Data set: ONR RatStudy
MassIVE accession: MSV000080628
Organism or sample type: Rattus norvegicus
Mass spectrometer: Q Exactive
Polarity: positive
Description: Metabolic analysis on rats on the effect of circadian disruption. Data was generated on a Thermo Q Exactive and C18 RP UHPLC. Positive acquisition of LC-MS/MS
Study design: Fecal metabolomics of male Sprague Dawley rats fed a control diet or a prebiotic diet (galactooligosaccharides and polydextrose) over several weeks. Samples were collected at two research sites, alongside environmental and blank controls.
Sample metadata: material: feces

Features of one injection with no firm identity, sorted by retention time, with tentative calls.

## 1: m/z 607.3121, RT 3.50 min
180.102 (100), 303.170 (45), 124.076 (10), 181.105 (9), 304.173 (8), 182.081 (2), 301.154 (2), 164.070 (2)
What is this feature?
Best ion formula, uncertain: C33H43N4O7+. Estimated probability 0.82.
Peak assignments: 124.076 C7H10NO+; 180.102 C10H14NO2+; 303.170 C17H23N2O3+

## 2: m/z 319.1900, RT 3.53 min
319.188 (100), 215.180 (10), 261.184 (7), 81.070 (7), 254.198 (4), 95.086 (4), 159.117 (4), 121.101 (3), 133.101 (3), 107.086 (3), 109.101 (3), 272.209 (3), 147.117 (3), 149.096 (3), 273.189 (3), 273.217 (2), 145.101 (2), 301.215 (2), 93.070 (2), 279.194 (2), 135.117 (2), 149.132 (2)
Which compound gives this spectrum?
Ion C17H28NaO4+, likely [M+Na]+ of C17H28O4; structure open. Estimated probability 0.73.
Peak assignments: 81.070 C6H9+; 93.070 C7H9+; 95.086 C7H11+; 107.086 C8H11+; 109.101 C8H13+; 121.101 C9H13+ (C8H15NaO4 lost); 133.101 C10H13+ (C7H15NaO4 lost); 135.117 C10H15+ (C7H13NaO4 lost); 145.101 C11H13+ (C6H15NaO4 lost); 147.117 C11H15+ (C6H13NaO4 lost); 149.096 C10H13O+ (C7H15NaO3 lost); 149.132 C11H17+ (C6H11NaO4 lost); 159.117 C12H15+ (C5H13NaO4 lost); 215.180 C16H23+ (CH5NaO4 lost); 319.188 C17H28NaO4+ precursor

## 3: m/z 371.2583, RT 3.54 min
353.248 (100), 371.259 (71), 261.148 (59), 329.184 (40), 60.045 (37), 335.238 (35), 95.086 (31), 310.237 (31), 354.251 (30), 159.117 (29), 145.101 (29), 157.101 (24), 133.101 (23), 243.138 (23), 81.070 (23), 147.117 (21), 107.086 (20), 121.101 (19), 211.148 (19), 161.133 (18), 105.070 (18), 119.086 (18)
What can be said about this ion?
Ion C24H35O3+, likely [M+H-2H2O]+ of C24H38O5; structure open. Estimated probability 0.82.
Peak assignments: 81.070 C6H9+; 95.086 C7H11+; 105.070 C8H9+; 107.086 C8H11+; 119.086 C9H11+; 121.101 C9H13+; 133.101 C10H13+; 145.101 C11H13+; 147.117 C11H15+; 157.101 C12H13+; 159.117 C12H15+; 161.133 C12H17+; 211.148 C16H19+ (C8H16O3 lost); 243.138 C16H19O2+ (C8H16O lost); 261.148 C16H21O3+ (C8H14 lost); 335.238 C24H31O+ (2 H2O lost); 353.248 C24H33O2+ (H2O lost); 371.259 C24H35O3+ precursor
Structure candidates for C24H38O5 [M+H-2H2O]+, most likely first: CC(CCC(=O)O)C1CCC2C3C(O)CC4CC(O)CCC4(C)C3C=C(O)C12C (7%); 3alpha,6beta,7beta-Trihydroxy-5beta-chol-22-en-24-oic Acid, CC(C=CC(=O)O)C1CCC2C3C(O)C(O)C4CC(O)CCC4(C)C3CCC12C (3%); none of these (90%)

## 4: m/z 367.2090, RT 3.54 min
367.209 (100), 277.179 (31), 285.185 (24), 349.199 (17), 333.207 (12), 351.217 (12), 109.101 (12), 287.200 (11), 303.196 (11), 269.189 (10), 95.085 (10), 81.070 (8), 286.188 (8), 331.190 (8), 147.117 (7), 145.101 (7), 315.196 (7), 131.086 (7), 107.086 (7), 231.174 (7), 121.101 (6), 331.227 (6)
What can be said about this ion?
Best ion formula, uncertain: C20H31O6+. A better scan would help confirm this. Estimated probability 0.60.
Peak assignments: 81.070 C6H9+; 95.085 C7H11+; 107.086 C8H11+; 109.101 C8H13+; 121.101 C9H13+; 131.086 C10H11+; 145.101 C11H13+; 147.117 C11H15+; 231.174 C16H23O+ (C4H8O5 lost); 269.189 C19H25O+ (CH6O5 lost); 277.179 C17H25O3+ (C3H6O3 lost); 285.185 C19H25O2+ (CH6O4 lost); 287.200 C19H27O2+ (CH4O4 lost); 303.196 C19H27O3+ (CH2O2 + H2O lost); 331.190 C20H27O4+ (2 H2O lost); 349.199 C20H29O5+ (H2O lost); 367.209 C20H31O6+ precursor

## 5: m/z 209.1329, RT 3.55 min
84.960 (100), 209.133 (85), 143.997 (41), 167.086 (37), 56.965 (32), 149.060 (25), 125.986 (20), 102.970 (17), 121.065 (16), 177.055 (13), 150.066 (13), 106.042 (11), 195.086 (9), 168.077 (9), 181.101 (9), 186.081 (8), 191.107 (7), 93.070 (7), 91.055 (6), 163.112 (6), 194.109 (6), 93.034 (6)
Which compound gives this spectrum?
Reads as calcium adduct ion (CaC10H21N2+). Estimated probability 0.56.

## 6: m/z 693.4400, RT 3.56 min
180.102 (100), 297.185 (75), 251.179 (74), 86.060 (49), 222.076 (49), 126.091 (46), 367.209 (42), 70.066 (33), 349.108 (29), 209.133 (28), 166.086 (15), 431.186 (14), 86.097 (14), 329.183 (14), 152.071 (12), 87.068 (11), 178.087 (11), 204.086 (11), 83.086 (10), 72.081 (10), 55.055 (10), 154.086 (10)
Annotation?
Fragments with one fitting formula: 86.097 C5H12N+, 86.060 C4H8NO+, 83.086 C6H11+, 72.081 C4H10N+, 70.066 C4H8N+, 55.055 C4H7+. No formula scored well. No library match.

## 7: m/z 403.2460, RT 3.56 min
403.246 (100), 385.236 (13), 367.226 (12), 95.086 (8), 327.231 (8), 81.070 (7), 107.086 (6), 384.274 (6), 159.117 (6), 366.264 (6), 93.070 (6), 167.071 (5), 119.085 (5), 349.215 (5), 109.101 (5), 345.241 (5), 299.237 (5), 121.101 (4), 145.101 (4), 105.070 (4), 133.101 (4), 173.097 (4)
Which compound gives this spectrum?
Ion C24H35O5+, likely [M+H]+ of C24H34O5; structure open. Estimated probability 0.80.
Peak assignments: 81.070 C6H9+; 93.070 C7H9+; 95.086 C7H11+; 105.070 C8H9+; 107.086 C8H11+; 109.101 C8H13+; 119.085 C9H11+; 121.101 C9H13+; 133.101 C10H13+; 145.101 C11H13+; 159.117 C12H15+; 167.071 C9H11O3+; 173.097 C12H13O+; 299.237 C21H31O+ (C3H4O4 lost); 327.231 C22H31O2+ (C2H4O3 lost); 345.241 C22H33O3+ (C2H2O2 lost); 349.215 C24H29O2+ (3 H2O lost); 367.226 C24H31O3+ (2 H2O lost); 385.236 C24H33O4+ (H2O lost); 403.246 C24H35O5+ precursor
Structure candidates for C24H34O5 [M+H]+, most likely first: Gamabufotalin, CC12CCC(O)CC1CCC1C2C(O)CC2(C)C(c3ccc(=O)oc3)CCC12O (7%); Telocinobufagin, CC12CCC(O)CC1(O)CCC1C2CCC2(C)C(c3ccc(=O)oc3)CCC12O (4%); CC12CCC(O)CC1CCC1C2CCC2(C)C(O)(c3coccc3=O)CCC12O (4%); Bufogenin B, CC12CCC(O)CC1CCC1C2CCC2(C)C(c3ccc(=O)oc3)C(O)CC12O (4%); none of these (81%)

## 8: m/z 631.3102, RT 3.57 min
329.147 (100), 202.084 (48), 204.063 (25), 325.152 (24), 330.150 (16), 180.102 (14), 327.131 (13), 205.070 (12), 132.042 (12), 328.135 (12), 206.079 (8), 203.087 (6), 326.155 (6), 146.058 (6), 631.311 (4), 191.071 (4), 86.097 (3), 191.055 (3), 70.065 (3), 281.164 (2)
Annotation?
Best ion formula, uncertain: C33H44N4NaO7+. Estimated probability 0.51.
Peak assignments: 132.042 C6H7NNaO+; 146.058 C7H9NNaO+; 180.102 C10H14NO2+; 202.084 C10H13NNaO2+; 204.063 C9H11NNaO3+; 631.311 C33H44N4NaO7+ precursor
Structure candidates for C33H44N4O7 [M+Na]+, most likely first: CCC1=C(C)C(Cc2[nH]c(Cc3[nH]c(CC4NC(=O)C(C)=C4CCO)c(C)c3CCC(=O)O)c(CCC(=O)O)c2C)NC1=O (25%); none of these (75%)

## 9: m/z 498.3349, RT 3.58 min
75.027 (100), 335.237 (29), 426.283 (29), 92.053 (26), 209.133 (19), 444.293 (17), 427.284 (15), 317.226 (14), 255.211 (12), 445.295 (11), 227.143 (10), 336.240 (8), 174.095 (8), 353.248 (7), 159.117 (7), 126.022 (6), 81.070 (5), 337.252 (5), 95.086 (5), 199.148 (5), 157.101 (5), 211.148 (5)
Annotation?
Fragments with one fitting formula: 159.117 C12H15+, 95.086 C7H11+, 81.070 C6H9+. No formula scored well. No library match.

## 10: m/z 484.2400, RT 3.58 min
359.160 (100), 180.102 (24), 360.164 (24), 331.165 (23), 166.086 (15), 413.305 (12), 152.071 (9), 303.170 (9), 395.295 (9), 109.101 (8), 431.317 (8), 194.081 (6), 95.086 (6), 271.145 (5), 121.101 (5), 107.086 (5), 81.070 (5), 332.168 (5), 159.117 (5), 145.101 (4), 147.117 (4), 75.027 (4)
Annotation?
Ion C26H34N3O6+, likely [M+H]+ of C26H33N3O6; structure open. Class: Tetrapyrroles and derivatives. Estimated probability 0.89.
Peak assignments: 81.070 C6H9+; 95.086 C7H11+; 107.086 C8H11+; 109.101 C8H13+; 121.101 C9H13+; 145.101 C11H13+; 147.117 C11H15+; 152.071 C8H10NO2+; 159.117 C12H15+; 166.086 C9H12NO2+; 180.102 C10H14NO2+; 194.081 C10H12NO3+; 271.145 C16H19N2O2+; 303.170 C17H23N2O3+ (C9H11NO3 lost); 331.165 C18H23N2O4+ (C8H11NO2 lost); 359.160 C19H23N2O5+ (C7H11NO lost)

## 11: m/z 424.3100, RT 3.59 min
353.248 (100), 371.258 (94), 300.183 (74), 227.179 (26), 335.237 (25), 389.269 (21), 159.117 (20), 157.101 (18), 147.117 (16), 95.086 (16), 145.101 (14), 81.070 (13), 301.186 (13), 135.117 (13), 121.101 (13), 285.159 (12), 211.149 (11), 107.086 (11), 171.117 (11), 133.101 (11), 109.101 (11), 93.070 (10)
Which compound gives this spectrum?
Fragments with one fitting formula: 171.117 C13H15+, 159.117 C12H15+, 157.101 C12H13+, 147.117 C11H15+, 145.101 C11H13+, 135.117 C10H15+, 133.101 C10H13+, 121.101 C9H13+, 109.101 C8H13+, 107.086 C8H11+, 95.086 C7H11+, 93.070 C7H9+, 81.070 C6H9+. No formula scored well. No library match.

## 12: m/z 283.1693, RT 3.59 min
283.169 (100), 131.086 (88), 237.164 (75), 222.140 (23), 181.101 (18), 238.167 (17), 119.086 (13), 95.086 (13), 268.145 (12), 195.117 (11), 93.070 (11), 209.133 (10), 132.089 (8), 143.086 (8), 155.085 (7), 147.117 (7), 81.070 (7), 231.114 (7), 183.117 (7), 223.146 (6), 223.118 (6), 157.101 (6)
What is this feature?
Ion C19H23O2+, likely [M+H]+ of C19H22O2; structure open. Estimated probability 0.71.
Peak assignments: 81.070 C6H9+; 93.070 C7H9+ (C12H14O2 lost); 95.086 C7H11+ (C12H12O2 lost); 119.086 C9H11+ (C10H12O2 lost); 131.086 C10H11+ (C9H12O2 lost); 143.086 C11H11+ (C8H12O2 lost); 147.117 C11H15+ (C8H8O2 lost); 155.085 C12H11+ (C7H12O2 lost); 157.101 C12H13+ (C7H10O2 lost); 181.101 C14H13+ (C5H10O2 lost); 183.117 C14H15+ (C5H8O2 lost); 195.117 C15H15+ (C4H8O2 lost); 209.133 C16H17+ (C3H6O2 lost); 222.140 C17H18+•; 237.164 C18H21+ (CH2O2 lost); 268.145 C18H20O2+•; 283.169 C19H23O2+ precursor

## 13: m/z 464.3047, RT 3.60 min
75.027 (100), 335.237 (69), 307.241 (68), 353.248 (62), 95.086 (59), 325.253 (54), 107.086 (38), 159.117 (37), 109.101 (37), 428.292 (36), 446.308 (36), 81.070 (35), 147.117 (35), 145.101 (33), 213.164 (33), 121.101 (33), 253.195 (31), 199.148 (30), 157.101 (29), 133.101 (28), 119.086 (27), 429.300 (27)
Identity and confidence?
Composition C26H42NO6+; not identified further. Class: Steroids and steroid derivatives. Estimated probability 1.00.
Peak assignments: 81.070 C6H9+; 95.086 C7H11+; 107.086 C8H11+; 109.101 C8H13+; 119.086 C9H11+; 121.101 C9H13+; 133.101 C10H13+; 145.101 C11H13+; 147.117 C11H15+; 157.101 C12H13+; 159.117 C12H15+; 199.148 C15H19+; 213.164 C16H21+; 253.195 C19H25+; 307.241 C23H31+ (C3H11NO6 lost); 325.253 C23H33O+ (C3H9NO5 lost); 335.237 C24H31O+ (C2H11NO5 lost); 353.248 C24H33O2+ (C2H9NO4 lost)

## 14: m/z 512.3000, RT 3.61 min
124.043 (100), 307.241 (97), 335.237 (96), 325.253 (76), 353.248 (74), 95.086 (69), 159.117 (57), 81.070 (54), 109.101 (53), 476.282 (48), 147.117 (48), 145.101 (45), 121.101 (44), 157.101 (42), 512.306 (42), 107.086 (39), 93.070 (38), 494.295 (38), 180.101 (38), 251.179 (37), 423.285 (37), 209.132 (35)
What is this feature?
Ion C27H46NO6S+, likely [M+H]+ of C27H45NO6S; structure open. Class: Steroids and steroid derivatives. Estimated probability 0.83.
Peak assignments: 81.070 C6H9+; 93.070 C7H9+; 95.086 C7H11+; 107.086 C8H11+; 109.101 C8H13+; 121.101 C9H13+; 124.043 C3H10NO2S+; 145.101 C11H13+; 147.117 C11H15+; 157.101 C12H13+; 159.117 C12H15+; 180.101 C10H14NO2+; 209.132 C16H17+; 251.179 C19H23+; 325.253 C23H33O+ (C4H13NO5S lost); 335.237 C24H31O+ (C3H15NO5S lost); 353.248 C24H33O2+ (C3H13NO4S lost); 476.282 C27H42NO4S+ (2 H2O lost); 494.295 C27H44NO5S+ (H2O lost); 512.306 C27H46NO6S+ precursor
Structure candidates for C27H45NO6S [M+H]+, most likely first: CC(CCC(=O)NCCS(C)(=O)=O)C1CCC2C3C(O)CC4CC(O)CCC4(C)C3CC(=O)C12C (in silico) (13%); none of these (87%)

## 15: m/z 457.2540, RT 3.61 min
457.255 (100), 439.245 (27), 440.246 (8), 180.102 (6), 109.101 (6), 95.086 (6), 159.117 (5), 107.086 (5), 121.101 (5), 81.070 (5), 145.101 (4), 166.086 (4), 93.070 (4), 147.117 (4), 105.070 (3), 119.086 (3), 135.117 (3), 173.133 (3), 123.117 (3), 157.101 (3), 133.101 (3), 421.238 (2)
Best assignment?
Ion C25H38NaO6+, likely [M+Na]+ of C25H38O6; structure open. A better scan would help confirm this. Estimated probability 0.90.
Peak assignments: 81.070 C6H9+; 93.070 C7H9+; 95.086 C7H11+; 105.070 C8H9+; 107.086 C8H11+; 109.101 C8H13+; 119.086 C9H11+; 121.101 C9H13+; 123.117 C9H15+; 133.101 C10H13+; 135.117 C10H15+; 145.101 C11H13+; 147.117 C11H15+; 157.101 C12H13+; 159.117 C12H15+; 173.133 C13H17+; 439.245 C25H36NaO5+ (H2O lost); 457.255 C25H38NaO6+ precursor

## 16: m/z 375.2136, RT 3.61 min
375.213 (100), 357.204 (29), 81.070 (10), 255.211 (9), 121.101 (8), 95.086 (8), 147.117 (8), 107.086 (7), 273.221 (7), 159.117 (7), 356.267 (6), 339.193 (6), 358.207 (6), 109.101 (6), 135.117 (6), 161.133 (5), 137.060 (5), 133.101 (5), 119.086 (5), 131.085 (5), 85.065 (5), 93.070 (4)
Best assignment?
Neutral losses: H2O to 357.204, 2 H2O to 339.193. Fragments with one fitting formula: 161.133 C12H17+, 159.117 C12H15+, 147.117 C11H15+, 135.117 C10H15+, 133.101 C10H13+, 131.085 C10H11+, 121.101 C9H13+, 119.086 C9H11+, 109.101 C8H13+, 107.086 C8H11+, 95.086 C7H11+, 93.070 C7H9+, 81.070 C6H9+. Candidate ion formulas, none certain: C20H32NaO5+ 0.43. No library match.

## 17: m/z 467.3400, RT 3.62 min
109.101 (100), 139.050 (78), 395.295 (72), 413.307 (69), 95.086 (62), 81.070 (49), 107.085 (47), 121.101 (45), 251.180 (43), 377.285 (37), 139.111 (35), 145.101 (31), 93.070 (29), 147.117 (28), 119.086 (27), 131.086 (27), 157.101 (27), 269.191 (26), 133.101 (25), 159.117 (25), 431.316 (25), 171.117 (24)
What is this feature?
Best ion formula, uncertain: C27H47O6+. Estimated probability 0.50.
Peak assignments: 81.070 C6H9+; 93.070 C7H9+; 95.086 C7H11+; 107.085 C8H11+; 109.101 C8H13+; 119.086 C9H11+; 121.101 C9H13+; 131.086 C10H11+; 133.101 C10H13+; 139.111 C9H15O+; 145.101 C11H13+; 147.117 C11H15+; 157.101 C12H13+; 159.117 C12H15+; 171.117 C13H15+; 251.180 C19H23+; 377.285 C27H37O+ (H10O5 lost); 395.295 C27H39O2+ (H8O4 lost); 413.307 C27H41O3+ (3 H2O lost); 431.316 C27H43O4+ (2 H2O lost)

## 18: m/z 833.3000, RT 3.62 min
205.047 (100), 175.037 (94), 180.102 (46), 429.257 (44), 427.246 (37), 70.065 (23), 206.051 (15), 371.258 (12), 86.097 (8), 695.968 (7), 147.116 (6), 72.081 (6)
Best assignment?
Fragments with one fitting formula: 86.097 C5H12N+, 72.081 C4H10N+, 70.065 C4H8N+. No formula scored well. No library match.

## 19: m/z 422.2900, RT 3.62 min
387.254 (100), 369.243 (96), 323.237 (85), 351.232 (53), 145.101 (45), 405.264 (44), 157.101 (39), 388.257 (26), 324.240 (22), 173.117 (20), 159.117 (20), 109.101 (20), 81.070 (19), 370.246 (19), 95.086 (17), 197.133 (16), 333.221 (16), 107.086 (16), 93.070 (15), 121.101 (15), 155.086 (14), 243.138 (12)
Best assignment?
Tentatively 3a-7,12-diketo-cholanic-acid, CC(CCC(=O)O)C1CCC2C3C(=O)CC4CC(O)CCC4(C)C3CC(=O)C12C or a related isomer (C24H36O5, [M+NH4]+). Class: Steroids and steroid derivatives. Estimated probability 0.63.
Peak assignments: 81.070 C6H9+; 93.070 C7H9+; 95.086 C7H11+; 107.086 C8H11+; 109.101 C8H13+; 121.101 C9H13+; 145.101 C11H13+; 155.086 C12H11+; 157.101 C12H13+; 159.117 C12H15+; 173.117 C9H17O3+; 197.133 C15H17+; 323.237 C23H31O+ (CH9NO4 lost); 333.221 C24H29O+ (H11NO4 lost); 351.232 C24H31O2+ (H9NO3 lost); 369.243 C24H33O3+ (2 H2O + NH3 lost); 387.254 C24H35O4+ (H2O + NH3 lost); 405.264 C24H37O5+ (NH3 lost)
Structure candidates for C24H36O5 [M+NH4]+, most likely first: 3a-7,12-diketo-cholanic-acid, CC(CCC(=O)O)C1CCC2C3C(=O)CC4CC(O)CCC4(C)C3CC(=O)C12C (33%); 3alpha-Hydroxy-1,7-dioxo-5beta-cholan-24-oic Acid, CC(CCC(=O)O)C1CCC2C3C(=O)CC4CC(O)CC(=O)C4(C)C3CCC12C (5%); CC(CCC(=O)O)C1CCC2C3CC(=O)C4CC(=O)CCC4(C)C3CC(O)C12C (3%); none of these (59%)

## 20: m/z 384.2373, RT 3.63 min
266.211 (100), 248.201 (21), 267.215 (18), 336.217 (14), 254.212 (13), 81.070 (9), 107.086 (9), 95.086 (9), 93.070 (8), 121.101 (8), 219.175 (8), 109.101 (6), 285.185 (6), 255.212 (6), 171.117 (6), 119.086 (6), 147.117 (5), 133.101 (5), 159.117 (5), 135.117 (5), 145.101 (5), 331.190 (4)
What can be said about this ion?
Best ion formula, uncertain: C20H34NO6+. Estimated probability 0.76.
Peak assignments: 81.070 C6H9+; 93.070 C7H9+; 95.086 C7H11+; 107.086 C8H11+; 109.101 C8H13+; 119.086 C9H11+; 121.101 C9H13+; 133.101 C10H13+; 135.117 C10H15+; 145.101 C11H13+; 147.117 C11H15+; 159.117 C12H15+; 171.117 C13H15+; 219.175 C15H23O+ (C5H11NO5 lost); 248.201 C16H26NO+ (C4H8O5 lost); 254.212 C15H28NO2+ (C5H6O4 lost); 266.211 C16H28NO2+ (C4H6O4 lost); 285.185 C19H25O2+ (CH9NO4 lost); 331.190 C20H27O4+ (2 H2O + NH3 lost); 336.217 C19H30NO4+ (CH4O2 lost)

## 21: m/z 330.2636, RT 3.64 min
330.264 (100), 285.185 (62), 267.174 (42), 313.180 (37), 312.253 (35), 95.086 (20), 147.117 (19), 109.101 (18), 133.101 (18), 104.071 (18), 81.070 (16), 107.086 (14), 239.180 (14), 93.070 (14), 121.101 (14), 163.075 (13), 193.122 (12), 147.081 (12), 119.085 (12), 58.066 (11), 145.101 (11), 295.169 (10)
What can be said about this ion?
Composition C18H36NO4+; not identified further. Estimated probability 0.97.
Peak assignments: 58.066 C3H8N+; 81.070 C6H9+; 93.070 C7H9+; 95.086 C7H11+; 104.071 C4H10NO2+; 107.086 C8H11+; 109.101 C8H13+; 119.085 C9H11+; 121.101 C9H13+; 133.101 C10H13+ (C8H23NO4 lost); 145.101 C11H13+ (C7H23NO4 lost); 147.081 C10H11O+ (C8H25NO3 lost); 147.117 C11H15+ (C7H21NO4 lost); 163.075 C10H11O2+ (C8H25NO2 lost); 312.253 C18H34NO3+ (H2O lost); 330.264 C18H36NO4+ precursor

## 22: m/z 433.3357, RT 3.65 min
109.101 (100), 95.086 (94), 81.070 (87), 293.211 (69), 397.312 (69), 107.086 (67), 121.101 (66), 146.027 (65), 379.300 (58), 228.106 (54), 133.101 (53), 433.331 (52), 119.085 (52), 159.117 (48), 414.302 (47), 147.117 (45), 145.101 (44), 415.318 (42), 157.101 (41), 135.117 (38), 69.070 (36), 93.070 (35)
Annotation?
Fragments with one fitting formula: 159.117 C12H15+, 157.101 C12H13+, 147.117 C11H15+, 145.101 C11H13+, 135.117 C10H15+, 133.101 C10H13+, 121.101 C9H13+, 119.085 C9H11+, 109.101 C8H13+, 107.086 C8H11+, 95.086 C7H11+, 93.070 C7H9+, 81.070 C6H9+, 69.070 C5H9+. No formula scored well. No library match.
